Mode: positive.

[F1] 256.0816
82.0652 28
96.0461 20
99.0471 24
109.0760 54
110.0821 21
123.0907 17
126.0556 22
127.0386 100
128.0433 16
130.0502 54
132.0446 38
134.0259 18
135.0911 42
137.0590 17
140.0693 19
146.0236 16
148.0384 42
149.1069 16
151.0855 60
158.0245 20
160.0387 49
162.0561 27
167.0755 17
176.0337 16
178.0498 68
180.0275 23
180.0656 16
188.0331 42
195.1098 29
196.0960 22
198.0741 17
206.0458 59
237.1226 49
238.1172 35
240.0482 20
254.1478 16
Ion formula probably C11H14NO6+. This scan alone may not settle the call. Eluted at 109 s.
Peak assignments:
  240.0482 C10H10NO6+
  206.0458 C10H8NO4+
  188.0331 C10H6NO3+
  180.0656 C9H10NO3+
  178.0498 C9H8NO3+
  176.0337 C9H6NO3+
  160.0387 C9H6NO2+
  148.0384 C8H6NO2+
  140.0693 C7H10NO2+
  137.0590 C8H9O2+
  132.0446 C8H6NO+
  130.0502 C5H8NO3+
  127.0386 C6H7O3+
  126.0556 C6H8NO2+
  82.0652 C5H8N+

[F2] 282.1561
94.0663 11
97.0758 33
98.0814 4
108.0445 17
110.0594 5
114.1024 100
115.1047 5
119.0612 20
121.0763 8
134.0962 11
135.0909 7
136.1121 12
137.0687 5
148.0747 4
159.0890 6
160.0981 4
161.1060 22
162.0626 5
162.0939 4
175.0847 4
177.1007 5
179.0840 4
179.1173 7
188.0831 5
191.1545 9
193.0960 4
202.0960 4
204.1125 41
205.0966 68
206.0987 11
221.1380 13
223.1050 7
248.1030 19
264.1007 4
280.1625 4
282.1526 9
Candidate ion formulas, none certain: C12H20N5O3+ (81% of fragment height). Top candidate: [M+H]+ of C12H19N5O3. If C12H20N5O3+: fragment formulas: 205.0966 C11H13N2O2+, 204.1125 C11H14N3O+, 193.0960 C10H13N2O2+, 188.0831 C10H10N3O+, 179.1173 C10H15N2O+, 161.1060 C10H13N2+, 136.1121 C9H14N+, 134.0962 C9H12N+, 121.0763 C7H9N2+, 119.0612 C7H7N2+, 114.1024 C5H12N3+, 110.0594 C6H8NO+, 108.0445 C6H6NO+, 97.0758 C5H9N2+. Eluted at 110 s.

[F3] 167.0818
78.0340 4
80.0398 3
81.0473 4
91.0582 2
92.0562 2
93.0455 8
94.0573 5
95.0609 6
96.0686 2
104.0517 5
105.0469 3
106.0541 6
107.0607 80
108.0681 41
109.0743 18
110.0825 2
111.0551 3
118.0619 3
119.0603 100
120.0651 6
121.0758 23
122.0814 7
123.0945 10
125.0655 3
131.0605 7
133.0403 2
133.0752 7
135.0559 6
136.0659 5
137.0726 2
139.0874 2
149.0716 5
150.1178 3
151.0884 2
Likely formula C8H10N2O2 ([M+H]+, ion C8H11N2O2+). Eluted at 113 s.
Peak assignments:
  149.0716 C8H9N2O+
  135.0559 C7H7N2O+
  131.0605 C8H7N2+
  121.0758 C7H9N2+
  119.0603 C7H7N2+
  108.0681 C6H8N2+•
  107.0607 C6H7N2+
  95.0609 C5H7N2+
  93.0455 C5H5N2+
  78.0340 C5H4N+
Candidates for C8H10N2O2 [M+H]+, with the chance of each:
  25% [(7S)-7,8-dihydro-5H-pyrano[3,4-b]pyrazin-7-yl]methanol, OCC1Cc2nccnc2CO1
  21% 5,7,8,9-tetrahydrooxepino[3,4-b]pyrazin-8-ol, OC1COCc2nccnc2C1
  54% other

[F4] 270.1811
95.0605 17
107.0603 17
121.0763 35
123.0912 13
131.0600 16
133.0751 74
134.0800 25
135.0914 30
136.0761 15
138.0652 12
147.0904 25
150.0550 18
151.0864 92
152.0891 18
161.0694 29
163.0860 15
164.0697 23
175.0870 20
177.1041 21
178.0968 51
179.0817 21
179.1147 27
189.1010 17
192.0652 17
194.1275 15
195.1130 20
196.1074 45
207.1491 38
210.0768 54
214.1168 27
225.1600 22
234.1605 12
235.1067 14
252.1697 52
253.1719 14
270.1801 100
Ion formula probably C13H24N3O3+. Eluted at 113 s.
Peak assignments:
  270.1801 C13H24N3O3+ (precursor)
  252.1697 C13H22N3O2+
  234.1605 C13H20N3O+
  225.1600 C12H21N2O2+
  214.1168 C9H16N3O3+
  207.1491 C12H19N2O+
  196.1074 C9H14N3O2+
  195.1130 C10H15N2O2+
  194.1275 C10H16N3O+
  189.1010 C11H13N2O+
  175.0870 C10H11N2O+
  151.0864 C8H11N2O+
  138.0652 C6H8N3O+
  136.0761 C8H10NO+
  133.0751 C8H9N2+
  131.0600 C8H7N2+
  123.0912 C7H11N2+
  121.0763 C7H9N2+
  107.0603 C6H7N2+
  95.0605 C5H7N2+

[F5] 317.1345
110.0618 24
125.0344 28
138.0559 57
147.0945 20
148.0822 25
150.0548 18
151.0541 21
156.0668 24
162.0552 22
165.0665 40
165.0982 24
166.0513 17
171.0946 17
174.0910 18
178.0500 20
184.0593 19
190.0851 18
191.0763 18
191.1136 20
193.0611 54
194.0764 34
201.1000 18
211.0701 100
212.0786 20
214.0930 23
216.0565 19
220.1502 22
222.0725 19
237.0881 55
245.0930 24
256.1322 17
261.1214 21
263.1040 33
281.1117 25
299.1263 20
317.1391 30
Losses from the precursor: 2 H2O to 281.1117, 3 H2O to 263.1040. By mass alone: 138.0559 C7H8NO2+. Eluted at 114 s.

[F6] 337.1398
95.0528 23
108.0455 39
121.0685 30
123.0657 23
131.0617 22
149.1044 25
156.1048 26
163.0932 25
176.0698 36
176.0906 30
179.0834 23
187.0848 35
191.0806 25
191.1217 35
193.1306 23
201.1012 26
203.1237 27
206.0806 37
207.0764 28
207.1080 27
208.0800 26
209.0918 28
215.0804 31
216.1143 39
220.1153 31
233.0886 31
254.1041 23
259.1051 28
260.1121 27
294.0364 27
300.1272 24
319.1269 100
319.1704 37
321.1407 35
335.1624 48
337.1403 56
Ion formula probably C16H21N2O6+. This spectrum alone may not be enough to confirm it. Eluted at 116 s.
Peak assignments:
  337.1403 C16H21N2O6+ (precursor)
  319.1269 C16H19N2O5+
  260.1121 C11H18NO6+
  259.1051 C11H17NO6+•
  216.1143 C14H16O2+•
  215.0804 C12H11N2O2+
  209.0918 C10H13N2O3+
  208.0800 C7H14NO6+
  207.0764 C10H11N2O3+
  206.0806 C11H12NO3+
  201.1012 C12H13N2O+
  191.0806 C10H11N2O2+
  176.0906 C7H14NO4+
  176.0698 C10H10NO2+
  123.0657 C4H11O4+
  108.0455 C6H6NO+

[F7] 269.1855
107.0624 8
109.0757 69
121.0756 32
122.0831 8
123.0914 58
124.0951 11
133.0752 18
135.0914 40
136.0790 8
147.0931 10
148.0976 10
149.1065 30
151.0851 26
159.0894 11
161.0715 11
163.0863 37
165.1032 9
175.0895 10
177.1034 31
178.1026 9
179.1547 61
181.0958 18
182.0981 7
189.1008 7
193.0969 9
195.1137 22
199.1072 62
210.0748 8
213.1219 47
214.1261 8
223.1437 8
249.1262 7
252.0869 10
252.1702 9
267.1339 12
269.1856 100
Candidate ion formulas, none certain: C14H25N2O3+ (72% of fragment height). Top candidate: [M+H]+ of C14H24N2O3. If C14H25N2O3+: peaks explained: 223.1437 C12H19N2O2+, 213.1219 C10H17N2O3+, 199.1072 C9H15N2O3+, 195.1137 C10H15N2O2+, 189.1008 C11H13N2O+, 181.0958 C9H13N2O2+, 179.1547 C11H19N2+, 165.1032 C9H13N2O+, 149.1065 C9H13N2+, 148.0976 C6H14NO3+, 133.0752 C8H9N2+, 123.0914 C7H11N2+, 121.0756 C7H9N2+, 109.0757 C6H9N2+. Losses from the precursor: C2H6O to 223.1437, C4H8 to 213.1219. Eluted at 117 s.

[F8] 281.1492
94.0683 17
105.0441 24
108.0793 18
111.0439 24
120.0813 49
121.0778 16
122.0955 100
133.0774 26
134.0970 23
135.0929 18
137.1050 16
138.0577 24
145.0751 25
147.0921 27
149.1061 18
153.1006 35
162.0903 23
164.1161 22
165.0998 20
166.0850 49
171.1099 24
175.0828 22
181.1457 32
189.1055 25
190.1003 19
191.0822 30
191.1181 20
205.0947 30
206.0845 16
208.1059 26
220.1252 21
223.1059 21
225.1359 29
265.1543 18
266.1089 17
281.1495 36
Ion formula probably C14H21N2O4+. This ion alone may not settle the call. Eluted at 117 s.
Peak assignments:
  281.1495 C14H21N2O4+ (precursor)
  225.1359 C12H19NO3+•
  223.1059 C11H15N2O3+
  191.1181 C11H15N2O+
  191.0822 C10H11N2O2+
  166.0850 C9H12NO2+
  162.0903 C10H12NO+
  149.1061 C9H13N2+
  145.0751 C9H9N2+
  134.0970 C9H12N+
  122.0955 C8H12N+
  120.0813 C8H10N+
  111.0439 C6H7O2+
  105.0441 C6H5N2+

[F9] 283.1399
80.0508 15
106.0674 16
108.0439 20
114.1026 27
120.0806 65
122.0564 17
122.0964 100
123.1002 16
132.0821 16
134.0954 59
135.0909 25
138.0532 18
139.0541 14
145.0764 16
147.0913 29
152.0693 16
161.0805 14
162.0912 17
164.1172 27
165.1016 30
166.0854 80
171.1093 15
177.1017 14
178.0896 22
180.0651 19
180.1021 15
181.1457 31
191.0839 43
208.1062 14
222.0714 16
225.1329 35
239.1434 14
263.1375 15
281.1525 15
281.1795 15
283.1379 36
Candidate ion formulas, none certain: C12H19N4O4+ (87% of fragment height). By mass alone: 122.0964 C8H12N+, 120.0806 C8H10N+. Eluted at 118 s.

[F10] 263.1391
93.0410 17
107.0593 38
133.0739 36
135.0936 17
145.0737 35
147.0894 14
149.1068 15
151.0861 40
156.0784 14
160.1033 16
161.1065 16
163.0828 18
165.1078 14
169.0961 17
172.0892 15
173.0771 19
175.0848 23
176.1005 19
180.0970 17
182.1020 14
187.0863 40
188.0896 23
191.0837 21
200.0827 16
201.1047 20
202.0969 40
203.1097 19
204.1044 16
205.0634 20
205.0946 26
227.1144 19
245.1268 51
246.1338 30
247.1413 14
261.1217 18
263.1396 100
Likely formula C14H18N2O3 ([M+H]+, ion C14H19N2O3+). Eluted at 118 s.

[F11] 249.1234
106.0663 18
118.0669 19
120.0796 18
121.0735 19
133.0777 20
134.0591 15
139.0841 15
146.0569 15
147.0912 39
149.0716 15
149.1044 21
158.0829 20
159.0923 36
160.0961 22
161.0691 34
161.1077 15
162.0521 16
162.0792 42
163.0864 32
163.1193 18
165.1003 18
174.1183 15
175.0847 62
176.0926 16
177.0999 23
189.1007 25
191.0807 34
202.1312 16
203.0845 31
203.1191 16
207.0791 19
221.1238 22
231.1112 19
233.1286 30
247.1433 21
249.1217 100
Likely formula C13H16N2O3 ([M+H]+, ion C13H17N2O3+). Eluted at 119 s.

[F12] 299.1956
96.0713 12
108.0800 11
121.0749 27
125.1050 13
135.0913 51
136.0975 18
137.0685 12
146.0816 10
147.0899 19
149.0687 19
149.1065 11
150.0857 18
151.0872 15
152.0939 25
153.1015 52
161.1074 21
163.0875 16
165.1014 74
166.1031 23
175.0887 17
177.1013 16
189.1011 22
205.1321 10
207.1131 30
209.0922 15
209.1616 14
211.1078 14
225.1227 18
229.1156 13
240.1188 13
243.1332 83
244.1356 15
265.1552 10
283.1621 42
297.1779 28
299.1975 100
Candidate ion formulas, none certain: C15H27N2O4+ (63% of fragment height). Losses from the precursor: C4H8 to 243.1332. By mass alone: 146.0816 C6H12NO3+. Eluted at 120 s.

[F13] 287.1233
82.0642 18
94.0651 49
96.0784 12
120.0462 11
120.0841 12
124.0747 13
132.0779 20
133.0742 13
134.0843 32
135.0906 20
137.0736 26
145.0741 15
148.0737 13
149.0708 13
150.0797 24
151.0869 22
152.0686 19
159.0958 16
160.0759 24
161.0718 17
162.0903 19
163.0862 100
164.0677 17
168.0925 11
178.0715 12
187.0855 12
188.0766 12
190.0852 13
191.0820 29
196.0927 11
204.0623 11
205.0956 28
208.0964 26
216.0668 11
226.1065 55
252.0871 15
Ion formula probably C12H19N2O6+. This spectrum alone may not be enough to confirm it. Eluted at 123 s.
Peak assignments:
  252.0871 C12H14NO5+
  226.1065 C11H16NO4+
  216.0668 C12H10NO3+
  208.0964 C11H14NO3+
  205.0956 C11H13N2O2+
  191.0820 C10H11N2O2+
  190.0852 C11H12NO2+
  187.0855 C11H11N2O+
  178.0715 C6H12NO5+
  163.0862 C9H11N2O+
  162.0903 C10H12NO+
  161.0718 C9H9N2O+
  160.0759 C10H10NO+
  151.0869 C8H11N2O+
  150.0797 C8H10N2O+•
  149.0708 C8H9N2O+
  134.0843 C8H10N2+•
  124.0747 C7H10NO+
  94.0651 C6H8N+
  82.0642 C5H8N+

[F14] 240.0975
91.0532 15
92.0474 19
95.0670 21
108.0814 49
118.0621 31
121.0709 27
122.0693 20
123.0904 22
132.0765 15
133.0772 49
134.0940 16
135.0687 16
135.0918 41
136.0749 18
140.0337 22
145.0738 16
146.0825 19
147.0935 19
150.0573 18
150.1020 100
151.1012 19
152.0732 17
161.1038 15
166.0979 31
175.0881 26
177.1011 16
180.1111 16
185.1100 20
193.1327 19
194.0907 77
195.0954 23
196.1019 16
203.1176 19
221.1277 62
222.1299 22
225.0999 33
Ion formula probably C10H14N3O4+. Eluted at 123 s.

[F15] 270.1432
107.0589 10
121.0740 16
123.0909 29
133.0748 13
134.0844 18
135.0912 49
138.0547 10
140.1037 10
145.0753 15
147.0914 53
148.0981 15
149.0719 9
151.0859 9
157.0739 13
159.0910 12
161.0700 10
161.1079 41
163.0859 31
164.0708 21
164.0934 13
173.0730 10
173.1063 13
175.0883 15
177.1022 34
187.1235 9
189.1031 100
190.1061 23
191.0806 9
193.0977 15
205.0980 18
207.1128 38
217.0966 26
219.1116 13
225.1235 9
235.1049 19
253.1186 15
Ion formula probably C12H20N3O4+. Eluted at 123 s.
Peak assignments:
  253.1186 C12H17N2O4+
  225.1235 C11H17N2O3+
  217.0966 C12H13N2O2+
  207.1128 C11H15N2O2+
  205.0980 C11H13N2O2+
  193.0977 C10H13N2O2+
  191.0806 C10H11N2O2+
  189.1031 C11H13N2O+
  177.1022 C10H13N2O+
  173.1063 C11H13N2+
  164.0934 C9H12N2O+•
  164.0708 C9H10NO2+
  163.0859 C9H11N2O+
  161.1079 C10H13N2+
  161.0700 C9H9N2O+
  159.0910 C10H11N2+
  151.0859 C8H11N2O+
  149.0719 C8H9N2O+
  145.0753 C9H9N2+
  138.0547 C7H8NO2+
  134.0844 C8H10N2+•
  133.0748 C8H9N2+
  123.0909 C7H11N2+

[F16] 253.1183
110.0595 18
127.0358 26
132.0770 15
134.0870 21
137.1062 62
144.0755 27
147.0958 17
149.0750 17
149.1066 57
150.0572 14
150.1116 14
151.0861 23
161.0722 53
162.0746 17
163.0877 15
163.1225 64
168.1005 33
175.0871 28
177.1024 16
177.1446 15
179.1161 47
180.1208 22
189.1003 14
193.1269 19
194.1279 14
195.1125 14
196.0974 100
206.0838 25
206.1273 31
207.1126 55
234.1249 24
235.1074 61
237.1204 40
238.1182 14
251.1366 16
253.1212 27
Likely formula C12H16N2O4 ([M+H]+, ion C12H17N2O4+). Eluted at 125 s.
Peak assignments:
  235.1074 C12H15N2O3+
  207.1126 C11H15N2O2+
  196.0974 C10H14NO3+
  195.1125 C10H15N2O2+
  177.1024 C10H13N2O+
  175.0871 C10H11N2O+
  168.1005 C9H14NO2+
  163.1225 C10H15N2+
  163.0877 C9H11N2O+
  151.0861 C8H11N2O+
  149.1066 C9H13N2+
  137.1062 C8H13N2+
  110.0595 C6H8NO+
Candidates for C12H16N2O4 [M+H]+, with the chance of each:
  13% 3-ethyl-2,5-pyrazinedipropanoic acid, CCc1nc(CCC(=O)O)cnc1CCC(=O)O
  87% other

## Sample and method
Organism or sample type: Solanum tuberosum
Instrument: maXis Impact
Preparation in this study: Potato samples processed by six cooking methods, extracted, 5 ul injected on C18 reversed-phase UHPLC, Bruker maXis Impact, positive-mode LC-MS/MS.
Treatment: Chips
Flesh color: White
Method: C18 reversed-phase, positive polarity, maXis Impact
Strain: Russet Burbank
Material: potato tuber
Project: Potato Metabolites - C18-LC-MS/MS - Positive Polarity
